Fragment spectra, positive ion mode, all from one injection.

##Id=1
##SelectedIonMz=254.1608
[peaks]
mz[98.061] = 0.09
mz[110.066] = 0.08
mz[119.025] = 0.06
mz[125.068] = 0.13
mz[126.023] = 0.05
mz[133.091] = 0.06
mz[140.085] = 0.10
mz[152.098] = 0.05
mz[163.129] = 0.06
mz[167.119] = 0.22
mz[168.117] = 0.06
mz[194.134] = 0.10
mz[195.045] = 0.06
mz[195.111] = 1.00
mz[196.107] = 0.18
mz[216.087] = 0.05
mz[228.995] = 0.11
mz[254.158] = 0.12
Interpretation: [M+H]+ of C11H19N5O2; a weak lead is Verpacamide A, NC(N)=NCCCC1NC(=O)C2CCCN2C1=O or something close to it. Class: Carboxylic acids and derivatives. This scan alone may not settle the call. Eluted at 0.8 min.
Ranked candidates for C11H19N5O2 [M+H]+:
- Verpacamide A, NC(N)=NCCCC1NC(=O)C2CCCN2C1=O, p=61%
- none of these, p=39%
Peak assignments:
- 98.061 = C5H8NO+
- 167.119 = C9H15N2O+ loss of C2H5N3O
- 195.111 = C10H15N2O2+ loss of CH5N3
- 196.107 = C9H14N3O2+ loss of C2H6N2
- 254.158 = C11H20N5O2+ (precursor)

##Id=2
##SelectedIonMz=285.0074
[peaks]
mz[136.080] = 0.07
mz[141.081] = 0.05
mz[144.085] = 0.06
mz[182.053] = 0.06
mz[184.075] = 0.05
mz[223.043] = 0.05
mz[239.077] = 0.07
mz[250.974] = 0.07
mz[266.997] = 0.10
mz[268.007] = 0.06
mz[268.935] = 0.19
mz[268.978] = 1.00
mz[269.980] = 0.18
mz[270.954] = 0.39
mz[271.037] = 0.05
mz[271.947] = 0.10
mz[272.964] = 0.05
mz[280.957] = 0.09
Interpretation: Reads as inorganic or metal-containing ion. This scan alone may not settle the call. Eluted at 3.0 min.

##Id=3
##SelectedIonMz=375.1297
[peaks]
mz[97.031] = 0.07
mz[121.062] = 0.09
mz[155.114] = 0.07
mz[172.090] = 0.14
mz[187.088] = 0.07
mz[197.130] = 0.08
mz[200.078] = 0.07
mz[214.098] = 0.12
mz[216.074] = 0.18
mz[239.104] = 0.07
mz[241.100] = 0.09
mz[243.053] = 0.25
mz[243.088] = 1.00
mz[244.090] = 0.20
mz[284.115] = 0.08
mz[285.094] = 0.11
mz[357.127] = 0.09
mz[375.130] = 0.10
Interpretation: Likely formula C17H18N4O6 ([M+H]+, ion C17H19N4O6+). Class: Pteridines and derivatives. This scan alone may not settle the call. Eluted at 2.9 min.
Ranked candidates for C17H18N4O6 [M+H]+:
- Cc1cc2nc3c(=O)[nH]c(=O)nc-3n(CC(O)C(O)C(=O)CO)c2cc1C, p=24%
- Cc1cc2nc3c(=O)[nH]c(=O)nc-3n(CC3OC(O)C(O)C3O)c2cc1C, p=6%
- none of these, p=70%
Peak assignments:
- 121.062 = C3H9N2O3+
- 187.088 = C11H11N2O+
- 214.098 = C12H12N3O+
- 243.088 = C12H11N4O2+
- 375.130 = C17H19N4O6+ (precursor)

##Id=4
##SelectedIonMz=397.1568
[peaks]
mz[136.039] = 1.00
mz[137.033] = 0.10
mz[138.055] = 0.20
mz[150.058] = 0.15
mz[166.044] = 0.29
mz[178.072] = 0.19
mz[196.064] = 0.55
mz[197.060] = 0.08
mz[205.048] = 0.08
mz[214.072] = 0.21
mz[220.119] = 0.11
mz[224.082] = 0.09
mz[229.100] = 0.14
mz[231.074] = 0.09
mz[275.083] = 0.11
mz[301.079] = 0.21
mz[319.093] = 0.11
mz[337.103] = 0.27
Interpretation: Candidate ion formulas, none certain: C22H25N2O3S+ (93% of fragment height). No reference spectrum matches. Eluted at 2.8 min.

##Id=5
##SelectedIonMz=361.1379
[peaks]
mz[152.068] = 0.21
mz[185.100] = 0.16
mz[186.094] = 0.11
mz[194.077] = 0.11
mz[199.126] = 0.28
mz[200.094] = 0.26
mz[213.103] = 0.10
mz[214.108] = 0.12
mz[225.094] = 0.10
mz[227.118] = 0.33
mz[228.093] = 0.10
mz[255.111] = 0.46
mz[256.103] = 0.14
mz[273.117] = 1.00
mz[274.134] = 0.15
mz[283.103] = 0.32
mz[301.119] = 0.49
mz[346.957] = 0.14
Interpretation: Likely formula C18H20N2O6 ([M+H]+, ion C18H21N2O6+). This scan alone may not settle the call. Eluted at 3.1 min.
Peak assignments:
- 213.103 = C13H13N2O+
- 214.108 = C10H16NO4+
- 227.118 = C14H15N2O+
- 255.111 = C15H15N2O2+
- 301.119 = C16H17N2O4+ loss of C2H4O2

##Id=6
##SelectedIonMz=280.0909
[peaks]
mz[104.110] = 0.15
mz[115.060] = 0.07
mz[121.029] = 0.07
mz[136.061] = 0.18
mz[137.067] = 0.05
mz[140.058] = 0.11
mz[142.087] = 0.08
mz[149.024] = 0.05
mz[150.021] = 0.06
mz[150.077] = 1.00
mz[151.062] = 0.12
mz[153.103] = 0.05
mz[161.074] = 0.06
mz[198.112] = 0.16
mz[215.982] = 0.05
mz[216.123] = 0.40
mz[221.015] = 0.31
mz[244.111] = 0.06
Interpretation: Composition C8H20NNaO6P+; not identified further. This scan alone may not settle the call. Eluted at 0.7 min.

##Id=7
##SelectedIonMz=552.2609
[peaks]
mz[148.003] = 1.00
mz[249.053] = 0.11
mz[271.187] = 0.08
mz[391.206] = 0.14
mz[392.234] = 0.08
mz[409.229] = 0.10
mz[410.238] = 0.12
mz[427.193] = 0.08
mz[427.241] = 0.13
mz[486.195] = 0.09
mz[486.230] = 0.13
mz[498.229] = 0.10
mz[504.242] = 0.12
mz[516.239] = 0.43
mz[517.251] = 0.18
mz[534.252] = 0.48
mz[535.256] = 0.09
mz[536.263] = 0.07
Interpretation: Tentative composition C26H43NNaO8S+. Class: Steroids and steroid derivatives. Eluted at 3.2 min.
Peak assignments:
- 410.238 = C22H36NO4S+
- 427.241 = C24H36NaO5+
- 504.242 = C25H39NNaO6S+ loss of CH4O2
- 534.252 = C26H41NNaO7S+ loss of H2O

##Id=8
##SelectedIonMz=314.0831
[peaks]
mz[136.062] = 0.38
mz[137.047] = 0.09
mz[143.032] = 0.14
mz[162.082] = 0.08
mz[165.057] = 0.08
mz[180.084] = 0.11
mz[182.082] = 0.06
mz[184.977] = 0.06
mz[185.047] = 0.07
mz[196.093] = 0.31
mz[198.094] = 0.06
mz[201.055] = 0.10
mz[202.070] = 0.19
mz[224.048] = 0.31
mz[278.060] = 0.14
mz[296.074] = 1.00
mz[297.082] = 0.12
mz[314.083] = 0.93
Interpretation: [M+Na]+ of C11H17NO8; a weak lead is N-Fructosyl pyroglutamate, O=C(O)C1CCC(=O)N1CC1(O)OC(CO)C(O)C1O or something close to it. This scan alone may not settle the call. Eluted at 0.4 min.
Ranked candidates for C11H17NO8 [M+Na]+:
- N-Fructosyl pyroglutamate, O=C(O)C1CCC(=O)N1CC1(O)OC(CO)C(O)C1O, p=16%
- O=C(O)C1CCC(=O)N1CC1(O)OCC(O)C(O)C1O, p=8%
- none of these, p=76%
Peak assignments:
- 136.062 = C4H10NO4+
- 182.082 = C9H12NO3+
- 196.093 = C8H15NNaO3+
- 296.074 = C11H15NNaO7+ loss of H2O
- 314.083 = C11H17NNaO8+ (precursor)

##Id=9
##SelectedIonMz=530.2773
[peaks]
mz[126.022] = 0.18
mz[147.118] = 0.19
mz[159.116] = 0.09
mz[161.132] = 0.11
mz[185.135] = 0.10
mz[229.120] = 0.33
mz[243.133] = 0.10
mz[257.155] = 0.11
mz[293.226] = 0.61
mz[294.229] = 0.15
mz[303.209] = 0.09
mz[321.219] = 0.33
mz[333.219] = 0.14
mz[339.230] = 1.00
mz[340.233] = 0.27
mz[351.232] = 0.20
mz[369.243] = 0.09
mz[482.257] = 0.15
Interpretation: Likely formula C26H43NO8S ([M+H]+, ion C26H44NO8S+). Class: Steroids and steroid derivatives. This scan alone may not settle the call. Eluted at 3.2 min.
Peak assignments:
- 126.022 = C2H8NO3S+
- 147.118 = C11H15+
- 159.116 = C12H15+
- 161.132 = C12H17+
- 185.135 = C11H21S+
- 229.120 = C15H17O2+
- 293.226 = C19H33S+
- 303.209 = C23H27+
- 321.219 = C23H29O+
- 333.219 = C24H29O+
- 339.230 = C23H31O2+
- 482.257 = C25H40NO6S+ loss of CH4O2

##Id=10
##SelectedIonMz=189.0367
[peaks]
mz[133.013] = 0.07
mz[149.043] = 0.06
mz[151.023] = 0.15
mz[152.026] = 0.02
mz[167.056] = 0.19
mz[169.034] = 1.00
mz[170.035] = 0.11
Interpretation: Tentative composition C5H10NaO6+. This ion alone may not settle the call. Some main peaks are unassigned, so the spectrum may be mixed. Eluted at 3.2 min.

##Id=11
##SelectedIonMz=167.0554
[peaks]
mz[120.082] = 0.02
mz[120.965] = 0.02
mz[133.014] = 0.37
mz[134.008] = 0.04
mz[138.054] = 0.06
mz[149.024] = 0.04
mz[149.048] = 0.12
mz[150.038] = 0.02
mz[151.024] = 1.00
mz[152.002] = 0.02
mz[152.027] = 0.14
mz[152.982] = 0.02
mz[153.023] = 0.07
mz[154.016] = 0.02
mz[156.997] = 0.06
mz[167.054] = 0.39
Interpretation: Likely formula C5H10O6 ([M+H]+, ion C5H11O6+). This scan alone may not settle the call. Eluted at 3.1 min.
Peak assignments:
- 133.014 = C4H5O5+ loss of CH6O
- 151.024 = C4H7O6+ loss of CH4
- 167.054 = C5H11O6+ (precursor)

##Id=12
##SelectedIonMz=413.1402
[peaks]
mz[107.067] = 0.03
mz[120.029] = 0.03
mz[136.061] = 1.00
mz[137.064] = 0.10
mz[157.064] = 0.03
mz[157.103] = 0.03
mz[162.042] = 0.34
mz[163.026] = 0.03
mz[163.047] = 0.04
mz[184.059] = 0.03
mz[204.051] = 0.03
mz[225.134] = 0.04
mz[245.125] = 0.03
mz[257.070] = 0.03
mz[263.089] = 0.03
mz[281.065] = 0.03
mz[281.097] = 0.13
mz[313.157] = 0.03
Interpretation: Tentatively N6-Threonylcarbamoyladenosine, CC(O)C(NC(=O)Nc1ncnc2c1ncn2C1OC(CO)C(O)C1O)C(=O)O (C15H20N6O8, [M+H]+). Class: Purine nucleosides. Eluted at 2.4 min.
Ranked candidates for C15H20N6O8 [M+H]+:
- N6-Threonylcarbamoyladenosine, CC(O)C(NC(=O)Nc1ncnc2c1ncn2C1OC(CO)C(O)C1O)C(=O)O, p=69%
- none of these, p=31%
Peak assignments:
- 162.042 = C6H4N5O+

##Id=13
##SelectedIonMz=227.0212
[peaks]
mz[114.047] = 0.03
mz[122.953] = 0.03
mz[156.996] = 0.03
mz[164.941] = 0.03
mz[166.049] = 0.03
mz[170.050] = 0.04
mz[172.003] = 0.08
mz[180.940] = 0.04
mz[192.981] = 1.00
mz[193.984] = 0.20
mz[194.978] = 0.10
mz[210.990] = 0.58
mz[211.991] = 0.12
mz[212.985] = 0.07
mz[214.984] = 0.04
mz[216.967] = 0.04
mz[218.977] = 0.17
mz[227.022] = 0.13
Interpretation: Reads as inorganic or metal-containing ion. Eluted at 2.5 min.

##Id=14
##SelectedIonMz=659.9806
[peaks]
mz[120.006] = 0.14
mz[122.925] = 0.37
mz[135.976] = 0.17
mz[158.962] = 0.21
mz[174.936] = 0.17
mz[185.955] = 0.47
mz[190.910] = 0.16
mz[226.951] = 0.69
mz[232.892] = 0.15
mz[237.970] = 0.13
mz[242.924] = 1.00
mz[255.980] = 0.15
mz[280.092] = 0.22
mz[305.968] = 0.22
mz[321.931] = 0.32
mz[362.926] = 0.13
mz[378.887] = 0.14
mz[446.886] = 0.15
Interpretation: Reads as inorganic or metal-containing ion. This scan alone may not settle the call. Eluted at 0.2 min.

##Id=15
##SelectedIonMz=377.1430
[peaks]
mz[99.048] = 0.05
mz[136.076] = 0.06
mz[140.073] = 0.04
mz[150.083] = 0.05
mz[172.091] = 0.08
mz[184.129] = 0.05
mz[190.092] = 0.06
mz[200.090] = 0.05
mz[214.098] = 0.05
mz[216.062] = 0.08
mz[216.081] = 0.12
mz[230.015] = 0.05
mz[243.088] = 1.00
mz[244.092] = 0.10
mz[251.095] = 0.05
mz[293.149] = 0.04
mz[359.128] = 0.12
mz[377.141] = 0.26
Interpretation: Tentatively Riboflavin, Cc1cc2nc3c(=O)[nH]c(=O)nc-3n(CC(O)C(O)C(O)CO)c2cc1C (C17H20N4O6, [M+H]+). Class: Pteridines and derivatives. Eluted at 2.7 min.
Ranked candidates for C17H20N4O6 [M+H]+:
- Riboflavin, Cc1cc2nc3c(=O)[nH]c(=O)nc-3n(CC(O)C(O)C(O)CO)c2cc1C, p=58%
- Cc1ccc2c(nc3c(=O)[nH]c(=O)nc-3n2CC(O)C(O)C(O)CO)c1C, p=12%
- none of these, p=30%
Peak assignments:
- 136.076 = C8H10NO+
- 200.090 = C9H14NO4+
- 214.098 = C12H12N3O+
- 216.062 = C7H10N3O5+
- 216.081 = C16H10N+
- 251.095 = C7H15N4O6+
- 293.149 = C15H21N2O4+ loss of C2N2O2
- 377.141 = C17H21N4O6+ (precursor)

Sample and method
Source given for the study: animalia
Acquired on: maXis
Preparation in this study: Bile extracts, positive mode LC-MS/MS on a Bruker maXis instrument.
Method: positive mode LC-MS/MS, maXis
Material: bile
Study: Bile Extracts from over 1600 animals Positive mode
Keywords: Bile Acids, Animals, Bile Salts
Repository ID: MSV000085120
